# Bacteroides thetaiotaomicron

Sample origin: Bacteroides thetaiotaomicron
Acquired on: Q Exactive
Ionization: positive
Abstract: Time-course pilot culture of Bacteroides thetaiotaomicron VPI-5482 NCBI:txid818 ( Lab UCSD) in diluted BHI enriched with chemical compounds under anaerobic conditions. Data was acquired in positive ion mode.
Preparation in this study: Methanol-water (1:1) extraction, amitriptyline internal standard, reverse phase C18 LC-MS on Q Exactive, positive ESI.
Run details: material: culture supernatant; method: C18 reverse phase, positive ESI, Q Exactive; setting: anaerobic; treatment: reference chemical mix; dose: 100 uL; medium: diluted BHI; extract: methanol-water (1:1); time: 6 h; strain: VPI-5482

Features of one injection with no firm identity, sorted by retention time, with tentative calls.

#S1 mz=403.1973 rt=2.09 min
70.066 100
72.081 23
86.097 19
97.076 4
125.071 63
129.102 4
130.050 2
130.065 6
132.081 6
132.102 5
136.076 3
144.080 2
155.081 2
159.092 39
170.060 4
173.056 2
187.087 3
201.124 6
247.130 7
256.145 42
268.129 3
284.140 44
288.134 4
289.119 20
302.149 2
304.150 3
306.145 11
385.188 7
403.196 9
Likely CC(O)C(NC(=O)C(Cc1c[nH]c2ccccc12)NC(=O)C1CCCN1)C(=O)O or a close isomer (C20H26N4O5, [M+H]+). Estimated probability 0.76.
Peak assignments: 70.066 C4H8N+ | 72.081 C4H10N+ | 86.097 C5H12N+ | 97.076 C5H9N2+ | 125.071 C6H9N2O+ | 130.065 C9H8N+ | 132.081 C9H10N+ | 132.102 C6H14NO2+ | 159.092 C10H11N2+ | 201.124 C9H17N2O3+ | 256.145 C15H18N3O+ | 284.140 C16H18N3O2+ | 288.134 C15H18N3O3+ | 289.119 C15H17N2O4+ | 306.145 C15H20N3O4+ (C5H7NO lost) | 385.188 C20H25N4O4+ (H2O lost) | 403.196 C20H27N4O5+ (precursor)
Chance of each structure for C20H26N4O5 [M+H]+: CC(O)C(NC(=O)C(Cc1c[nH]c2ccccc12)NC(=O)C1CCCN1)C(=O)O 0.76 | other 0.24

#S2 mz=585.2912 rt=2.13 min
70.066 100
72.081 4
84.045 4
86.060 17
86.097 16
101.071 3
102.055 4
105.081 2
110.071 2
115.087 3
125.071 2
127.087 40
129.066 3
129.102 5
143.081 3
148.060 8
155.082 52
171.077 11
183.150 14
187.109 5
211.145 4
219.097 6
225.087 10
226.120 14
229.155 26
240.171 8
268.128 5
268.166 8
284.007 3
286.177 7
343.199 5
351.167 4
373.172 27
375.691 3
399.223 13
Tentative composition C25H41N6O10+. This scan alone may not settle the call. Estimated probability 0.69.
Peak assignments: 70.066 C4H8N+ | 72.081 C4H10N+ | 86.060 C4H8NO+ | 86.097 C5H12N+ | 127.087 C6H11N2O+ | 129.102 C6H13N2O+ | 148.060 C5H10NO4+ | 155.082 C7H11N2O2+ | 171.077 C7H11N2O3+ | 183.150 C10H19N2O+ | 219.097 C8H15N2O5+ | 225.087 C10H13N2O4+ | 226.120 C10H16N3O3+ | 229.155 C11H21N2O3+ | 240.171 C12H22N3O2+ | 268.166 C13H22N3O3+ | 286.177 C13H24N3O4+ | 343.199 C15H27N4O5+ | 373.172 C15H25N4O7+

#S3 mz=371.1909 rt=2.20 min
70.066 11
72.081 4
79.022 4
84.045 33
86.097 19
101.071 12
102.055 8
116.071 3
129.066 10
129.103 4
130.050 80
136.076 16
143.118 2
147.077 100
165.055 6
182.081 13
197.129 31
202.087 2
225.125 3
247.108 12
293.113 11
Likely formula C16H26N4O6 ([M+H]+, ion C16H27N4O6+). Estimated probability 0.80.
Peak assignments: 70.066 C4H8N+ | 72.081 C4H10N+ | 84.045 C4H6NO+ | 86.097 C5H12N+ | 101.071 C4H9N2O+ | 102.055 C4H8NO2+ | 129.066 C5H9N2O2+ | 130.050 C5H8NO3+ | 136.076 C8H10NO+ | 147.077 C5H11N2O3+ | 165.055 C9H9O3+ | 182.081 C9H12NO3+ | 197.129 C10H17N2O2+ | 247.108 C13H15N2O3+ | 293.113 C14H17N2O5+ (C2H10N2O lost)
Chance of each structure for C16H26N4O6 [M+H]+: CC(C)CC(NC(=O)C1CCC(=O)N1)C(=O)NC(CCC(N)=O)C(=O)O (in silico) 0.07 | CCC(C)C(NC(=O)C1CCC(=O)N1)C(=O)NC(CCC(N)=O)C(=O)O (in silico) 0.05 | other 0.88
